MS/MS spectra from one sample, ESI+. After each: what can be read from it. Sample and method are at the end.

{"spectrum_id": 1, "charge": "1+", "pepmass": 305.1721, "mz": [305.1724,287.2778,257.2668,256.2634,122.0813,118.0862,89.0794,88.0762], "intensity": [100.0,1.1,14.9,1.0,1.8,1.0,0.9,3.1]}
Ion formula C16H26NaO4+; adduct and structure open. Another ion of the same compound would help confirm this. RT 9.4 min.

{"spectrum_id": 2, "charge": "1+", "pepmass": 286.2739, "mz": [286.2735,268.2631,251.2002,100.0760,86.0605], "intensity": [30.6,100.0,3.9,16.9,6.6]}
Neutral losses: H2O to 268.2631. Likely formula C17H35NO2 ([M+H]+, ion C17H36NO2+). RT 9.5 min.

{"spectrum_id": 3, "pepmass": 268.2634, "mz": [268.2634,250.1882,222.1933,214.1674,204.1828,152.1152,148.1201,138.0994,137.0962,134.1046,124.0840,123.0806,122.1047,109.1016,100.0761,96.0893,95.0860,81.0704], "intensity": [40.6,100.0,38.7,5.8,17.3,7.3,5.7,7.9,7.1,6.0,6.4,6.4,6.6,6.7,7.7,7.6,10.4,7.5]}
Ion formula C17H34NO+; adduct and structure open. Another ion of the same compound would help confirm this. Much of the strong signal is not assigned to this ion. RT 9.5 min.

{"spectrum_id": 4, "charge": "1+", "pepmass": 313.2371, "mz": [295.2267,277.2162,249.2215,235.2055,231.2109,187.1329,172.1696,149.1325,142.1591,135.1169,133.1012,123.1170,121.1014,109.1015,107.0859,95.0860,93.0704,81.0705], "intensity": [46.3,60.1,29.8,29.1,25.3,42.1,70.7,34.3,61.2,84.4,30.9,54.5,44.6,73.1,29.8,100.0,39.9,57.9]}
Neutral losses: H2O to 295.2267, 2 H2O to 277.2162, CH2O2 + H2O to 249.2215. Likely formula C18H32O4 ([M+H]+, ion C18H33O4+). RT 9.5 min.

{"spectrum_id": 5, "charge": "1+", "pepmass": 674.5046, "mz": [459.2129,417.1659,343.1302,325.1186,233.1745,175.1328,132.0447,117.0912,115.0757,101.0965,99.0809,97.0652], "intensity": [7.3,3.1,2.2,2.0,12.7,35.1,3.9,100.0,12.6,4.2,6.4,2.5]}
Likely PPG (11), CC(O)COC(C)COC(C)COC(C)COC(C)COC(C)COC(C)COC(C)COC(C)COC(C)COC(C)CO (C33H68O12, [M+NH4]+). Likely class: Organooxygen compounds. RT 9.5 min.
Chance of each structure for C33H68O12 [M+NH4]+: PPG (11), CC(O)COC(C)COC(C)COC(C)COC(C)COC(C)COC(C)COC(C)COC(C)COC(C)COC(C)CO, p=0.71; other, p=0.29

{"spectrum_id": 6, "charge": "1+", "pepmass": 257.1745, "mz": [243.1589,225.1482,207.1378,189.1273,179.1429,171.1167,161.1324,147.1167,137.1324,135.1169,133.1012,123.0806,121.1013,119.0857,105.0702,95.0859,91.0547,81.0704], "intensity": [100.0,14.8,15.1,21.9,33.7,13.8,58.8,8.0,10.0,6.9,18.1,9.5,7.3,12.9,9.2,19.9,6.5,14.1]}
Neutral losses: CH4O to 225.1482. A weak lead: FA 13:2;O2 methyl ester, C14H24O4, [M+H]+. RT 9.6 min.

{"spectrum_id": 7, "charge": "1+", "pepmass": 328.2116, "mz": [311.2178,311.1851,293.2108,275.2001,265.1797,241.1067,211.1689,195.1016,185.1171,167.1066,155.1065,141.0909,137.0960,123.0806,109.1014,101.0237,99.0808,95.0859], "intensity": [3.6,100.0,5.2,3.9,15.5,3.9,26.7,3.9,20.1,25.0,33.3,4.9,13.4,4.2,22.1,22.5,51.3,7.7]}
Neutral losses: NH3 to 311.1851. Likely formula C17H26O5 ([M+NH4]+, ion C17H30NO5+). RT 9.8 min.

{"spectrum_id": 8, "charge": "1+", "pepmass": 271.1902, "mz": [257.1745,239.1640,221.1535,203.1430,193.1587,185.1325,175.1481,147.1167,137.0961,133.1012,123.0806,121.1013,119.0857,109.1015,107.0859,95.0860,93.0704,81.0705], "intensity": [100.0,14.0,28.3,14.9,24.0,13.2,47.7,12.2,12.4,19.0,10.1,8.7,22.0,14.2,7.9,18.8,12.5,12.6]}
Neutral losses: CH4O to 239.1640. A weak lead: FA 14:2;O2 methyl ester, C15H26O4, [M+H]+. RT 10.0 min.

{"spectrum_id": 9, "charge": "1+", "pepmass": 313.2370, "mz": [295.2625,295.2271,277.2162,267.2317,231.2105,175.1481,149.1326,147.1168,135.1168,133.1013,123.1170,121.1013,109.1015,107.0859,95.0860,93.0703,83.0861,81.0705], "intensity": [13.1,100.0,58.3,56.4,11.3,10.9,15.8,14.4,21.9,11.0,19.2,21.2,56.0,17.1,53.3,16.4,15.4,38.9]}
Neutral losses: H2O to 295.2271, 2 H2O to 277.2162, CH2O2 to 267.2317. Likely formula C18H32O4 ([M+H]+, ion C18H33O4+). RT 10.0 min.

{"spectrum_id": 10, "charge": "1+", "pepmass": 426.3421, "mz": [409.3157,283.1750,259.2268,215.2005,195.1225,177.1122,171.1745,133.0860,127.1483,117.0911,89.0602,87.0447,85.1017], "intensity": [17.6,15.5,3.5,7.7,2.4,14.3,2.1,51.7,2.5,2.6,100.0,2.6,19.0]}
Neutral losses: NH3 to 409.3157. Tentatively CCCCCCCCCOCCOCCOCCOCCOCCOCCO (C21H44O7, [M+NH4]+). Likely class: Organooxygen compounds. RT 10.0 min.
Chance of each structure for C21H44O7 [M+NH4]+: CCCCCCCCCOCCOCCOCCOCCOCCOCCO, p=0.66; other, p=0.34

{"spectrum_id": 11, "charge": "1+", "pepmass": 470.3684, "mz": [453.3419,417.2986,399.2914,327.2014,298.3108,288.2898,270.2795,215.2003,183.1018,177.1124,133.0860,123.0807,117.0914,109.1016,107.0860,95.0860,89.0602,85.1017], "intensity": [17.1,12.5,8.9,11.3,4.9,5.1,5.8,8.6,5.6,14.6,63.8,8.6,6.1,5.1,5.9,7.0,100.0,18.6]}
Tentatively CCCCCCCCCOCCOCCOCCOCCOCCOCCOCCO (C23H48O8, [M+NH4]+). Likely class: Organooxygen compounds. RT 10.0 min.
Chance of each structure for C23H48O8 [M+NH4]+: CCCCCCCCCOCCOCCOCCOCCOCCOCCOCCO, p=0.59; other, p=0.41

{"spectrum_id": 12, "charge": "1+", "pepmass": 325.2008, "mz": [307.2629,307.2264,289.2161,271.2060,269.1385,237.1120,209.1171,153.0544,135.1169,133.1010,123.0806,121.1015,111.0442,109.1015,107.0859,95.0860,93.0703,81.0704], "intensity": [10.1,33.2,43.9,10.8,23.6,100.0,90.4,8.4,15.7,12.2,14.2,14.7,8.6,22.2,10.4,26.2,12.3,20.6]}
Neutral losses: C4H8 to 269.1385. Tentative composition C18H29O5+. RT 10.1 min.

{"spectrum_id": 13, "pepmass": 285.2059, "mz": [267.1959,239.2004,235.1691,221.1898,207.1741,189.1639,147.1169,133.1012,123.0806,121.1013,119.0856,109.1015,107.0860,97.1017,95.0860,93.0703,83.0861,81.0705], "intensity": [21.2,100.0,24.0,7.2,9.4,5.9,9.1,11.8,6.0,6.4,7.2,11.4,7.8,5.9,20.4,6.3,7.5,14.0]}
Neutral losses: H2O to 267.1959, CH2O2 to 239.2004. Likely formula C16H28O4 ([M+H]+, ion C16H29O4+). RT 10.1 min.

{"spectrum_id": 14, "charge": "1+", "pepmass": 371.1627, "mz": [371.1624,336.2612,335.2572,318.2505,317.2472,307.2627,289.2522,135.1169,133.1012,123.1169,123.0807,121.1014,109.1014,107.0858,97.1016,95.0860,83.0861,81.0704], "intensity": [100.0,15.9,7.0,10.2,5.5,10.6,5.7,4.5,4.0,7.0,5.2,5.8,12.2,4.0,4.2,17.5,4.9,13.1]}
Small ions: 109.1014 C8H13+, 95.0860 C7H11+, 81.0704 C6H9+. No confident formula. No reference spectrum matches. RT 10.2 min.

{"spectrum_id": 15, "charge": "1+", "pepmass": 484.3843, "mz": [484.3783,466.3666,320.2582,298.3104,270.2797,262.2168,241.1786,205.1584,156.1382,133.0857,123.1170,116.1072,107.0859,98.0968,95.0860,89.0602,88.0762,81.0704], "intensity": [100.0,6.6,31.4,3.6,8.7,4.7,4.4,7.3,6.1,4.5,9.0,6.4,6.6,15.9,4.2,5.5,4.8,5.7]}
Small ions: 123.1170 C9H15+, 107.0859 C8H11+, 98.0968 C6H12N+. No confident formula. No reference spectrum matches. RT 10.3 min.

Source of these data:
MS platform: Q Exactive
Run type: blank
Dataset: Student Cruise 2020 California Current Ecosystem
